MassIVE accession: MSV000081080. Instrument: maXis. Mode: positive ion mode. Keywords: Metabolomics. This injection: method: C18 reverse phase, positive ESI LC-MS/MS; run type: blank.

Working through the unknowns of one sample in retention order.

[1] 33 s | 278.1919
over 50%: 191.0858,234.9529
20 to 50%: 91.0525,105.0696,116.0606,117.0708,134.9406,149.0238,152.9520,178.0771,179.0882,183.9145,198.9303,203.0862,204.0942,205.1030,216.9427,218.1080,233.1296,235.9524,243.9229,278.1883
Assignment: Composition C20H24N+; not identified further. A better scan would help confirm this. Much of the strong signal is not assigned to this ion.

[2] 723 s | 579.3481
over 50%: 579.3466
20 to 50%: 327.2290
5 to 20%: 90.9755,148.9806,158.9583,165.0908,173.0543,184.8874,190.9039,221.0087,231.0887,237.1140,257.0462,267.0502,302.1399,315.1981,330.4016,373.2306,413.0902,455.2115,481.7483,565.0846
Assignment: Unknown.

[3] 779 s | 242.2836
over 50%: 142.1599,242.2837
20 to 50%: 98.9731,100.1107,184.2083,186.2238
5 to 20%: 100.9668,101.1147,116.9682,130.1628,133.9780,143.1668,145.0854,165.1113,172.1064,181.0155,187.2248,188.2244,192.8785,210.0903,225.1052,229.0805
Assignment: Composition C16H36N+; not identified further. Much of the strong signal is not assigned to this ion.

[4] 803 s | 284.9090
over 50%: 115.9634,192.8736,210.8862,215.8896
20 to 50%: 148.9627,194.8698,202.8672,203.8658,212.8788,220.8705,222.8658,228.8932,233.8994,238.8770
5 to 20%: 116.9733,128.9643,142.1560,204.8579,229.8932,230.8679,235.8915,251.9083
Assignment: Likely inorganic or metal-containing ion.
